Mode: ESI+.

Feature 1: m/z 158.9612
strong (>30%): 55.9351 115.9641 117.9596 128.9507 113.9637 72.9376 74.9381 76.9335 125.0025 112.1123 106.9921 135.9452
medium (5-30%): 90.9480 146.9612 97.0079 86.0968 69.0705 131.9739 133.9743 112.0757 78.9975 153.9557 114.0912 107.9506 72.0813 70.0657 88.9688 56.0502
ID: Reads as inorganic or metal-containing ion. RT = 6.2 min

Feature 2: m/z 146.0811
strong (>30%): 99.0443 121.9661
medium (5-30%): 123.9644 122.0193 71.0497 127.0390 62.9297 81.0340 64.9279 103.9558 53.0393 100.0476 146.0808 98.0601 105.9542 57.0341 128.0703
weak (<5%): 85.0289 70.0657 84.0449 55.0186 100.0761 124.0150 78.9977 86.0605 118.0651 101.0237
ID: Tentative composition C6H12NO3+. Much of the strong signal is not assigned to this ion. RT = 6.2 min

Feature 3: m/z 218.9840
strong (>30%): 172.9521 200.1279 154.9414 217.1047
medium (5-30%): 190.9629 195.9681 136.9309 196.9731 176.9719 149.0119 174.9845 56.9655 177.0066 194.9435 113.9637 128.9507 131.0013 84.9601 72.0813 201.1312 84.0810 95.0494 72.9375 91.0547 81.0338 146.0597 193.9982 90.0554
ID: Reads as inorganic or metal-containing ion. This scan alone may not settle the call. RT = 6.3 min

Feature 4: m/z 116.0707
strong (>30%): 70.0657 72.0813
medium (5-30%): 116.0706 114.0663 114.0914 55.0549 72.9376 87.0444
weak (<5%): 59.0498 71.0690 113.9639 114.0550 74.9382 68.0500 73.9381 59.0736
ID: [M+H]+ of C5H9NO2; best candidate, uncertain: Proline, O=C(O)C1CCCN1. Class: Carboxylic acids and derivatives. RT = 6.3 min.
Assigned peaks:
- 55.0549: C4H7+ (loss of CH3NO2)
- 59.0498: C3H7O+ (loss of C2H3NO)
- 70.0657: C4H8N+ (loss of CH2O2)
- 72.0813: C4H10N+ (loss of CO2)
- 87.0444: C4H7O2+ (loss of CH3N)
- 116.0706: C5H10NO2+ (precursor)
Ranked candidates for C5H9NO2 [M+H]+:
- Proline, O=C(O)C1CCCN1, p=0.68
- 2-imino-3-methylbutanoic acid, CC(C)C(=N)C(=O)O, p=0.04
- 2-(prop-1-enylamino)acetic acid, CC=CNCC(=O)O, p=0.03
- not listed, p=0.25

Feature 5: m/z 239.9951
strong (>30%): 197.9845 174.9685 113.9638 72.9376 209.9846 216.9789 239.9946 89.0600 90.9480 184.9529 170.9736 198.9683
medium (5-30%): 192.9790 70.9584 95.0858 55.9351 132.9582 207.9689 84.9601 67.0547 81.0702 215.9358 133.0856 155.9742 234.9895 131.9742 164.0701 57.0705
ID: Reads as inorganic or metal-containing ion. RT = 6.3 min

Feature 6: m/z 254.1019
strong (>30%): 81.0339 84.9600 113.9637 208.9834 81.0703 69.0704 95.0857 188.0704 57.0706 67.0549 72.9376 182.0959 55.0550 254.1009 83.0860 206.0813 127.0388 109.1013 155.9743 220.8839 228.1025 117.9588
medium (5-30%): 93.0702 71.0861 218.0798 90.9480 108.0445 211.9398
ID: Mass differences fit C6H10O4 to 108.0445. Small ions: 109.1013 C8H13+, 108.0445 C6H6NO+, 95.0857 C7H11+, 93.0702 C7H9+, 83.0860 C6H11+, 81.0703 C6H9+, 81.0339 C5H5O+, 71.0861 C5H11+, 69.0704 C5H9+, 67.0549 C5H7+, 57.0706 C4H9+, 55.0550 C4H7+. Formula: undetermined. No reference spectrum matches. RT = 6.3 min

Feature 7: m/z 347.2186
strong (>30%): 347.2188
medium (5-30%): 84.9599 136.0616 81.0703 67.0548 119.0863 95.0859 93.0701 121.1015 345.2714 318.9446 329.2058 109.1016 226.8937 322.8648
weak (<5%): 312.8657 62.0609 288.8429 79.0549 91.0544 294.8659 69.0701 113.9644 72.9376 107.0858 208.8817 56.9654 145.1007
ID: Tentative composition C19H32NaO4+. This scan alone may not settle the call. RT = 6.3 min

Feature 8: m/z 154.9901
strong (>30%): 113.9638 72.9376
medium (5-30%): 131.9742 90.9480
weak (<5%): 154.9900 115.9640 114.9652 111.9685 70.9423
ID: Reads as inorganic or metal-containing ion. RT = 6.3 min

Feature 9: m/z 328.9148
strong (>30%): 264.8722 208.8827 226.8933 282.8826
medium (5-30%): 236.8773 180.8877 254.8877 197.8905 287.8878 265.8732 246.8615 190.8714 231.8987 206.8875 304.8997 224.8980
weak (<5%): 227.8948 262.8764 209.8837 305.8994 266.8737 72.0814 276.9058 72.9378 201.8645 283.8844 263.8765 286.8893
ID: Reads as inorganic or metal-containing ion. RT = 6.3 min

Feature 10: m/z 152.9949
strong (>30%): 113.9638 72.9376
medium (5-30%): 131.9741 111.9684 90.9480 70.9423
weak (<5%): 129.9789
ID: Reads as inorganic or metal-containing ion. RT = 6.3 min

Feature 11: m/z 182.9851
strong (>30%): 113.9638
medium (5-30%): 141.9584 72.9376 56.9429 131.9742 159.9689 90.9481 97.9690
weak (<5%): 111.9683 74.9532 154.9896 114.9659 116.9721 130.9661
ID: Reads as inorganic or metal-containing ion. RT = 6.3 min

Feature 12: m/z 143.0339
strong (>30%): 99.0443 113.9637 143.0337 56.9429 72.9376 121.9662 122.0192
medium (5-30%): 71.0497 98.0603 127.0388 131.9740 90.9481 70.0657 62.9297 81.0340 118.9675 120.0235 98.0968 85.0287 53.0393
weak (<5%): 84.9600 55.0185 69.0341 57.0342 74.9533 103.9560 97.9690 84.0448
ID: Mass differences fit CO2 to 99.0443. Small ions: 99.0443 C5H7O2+, 85.0287 C4H5O2+, 81.0340 C5H5O+, 71.0497 C4H7O+, 53.0393 C4H5+. Formula: undetermined. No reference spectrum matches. RT = 6.3 min

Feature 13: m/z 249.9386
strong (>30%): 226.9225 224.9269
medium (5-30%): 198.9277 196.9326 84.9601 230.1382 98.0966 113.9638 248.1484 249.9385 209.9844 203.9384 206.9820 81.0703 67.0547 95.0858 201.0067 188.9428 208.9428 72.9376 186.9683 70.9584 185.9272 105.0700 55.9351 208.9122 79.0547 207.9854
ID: Reads as inorganic or metal-containing ion. RT = 6.3 min

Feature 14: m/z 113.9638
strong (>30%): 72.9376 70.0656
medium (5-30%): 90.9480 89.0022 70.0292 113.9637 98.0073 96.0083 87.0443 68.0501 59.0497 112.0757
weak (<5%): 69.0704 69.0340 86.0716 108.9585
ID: Probably not a sample metabolite as such: iron adduct ion, FeC2H4NO+. This scan alone may not settle the call. RT = 6.4 min

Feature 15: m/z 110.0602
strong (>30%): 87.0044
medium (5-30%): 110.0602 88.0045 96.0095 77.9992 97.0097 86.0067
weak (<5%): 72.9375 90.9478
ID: The ion is C6H8NO+. This scan alone may not settle the call. Much of the strong signal is not assigned to this ion. RT = 6.4 min

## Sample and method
Organism or sample type: Mus musculus
MS platform: Q Exactive Plus
Sample metadata: health: acute Chagas disease; method: C8 column, positive mode, Q Exactive Plus; time: 17 days after infection; material: oesophagus; strain: C3H/HeJ; treatment: infected, benznidazole
Study: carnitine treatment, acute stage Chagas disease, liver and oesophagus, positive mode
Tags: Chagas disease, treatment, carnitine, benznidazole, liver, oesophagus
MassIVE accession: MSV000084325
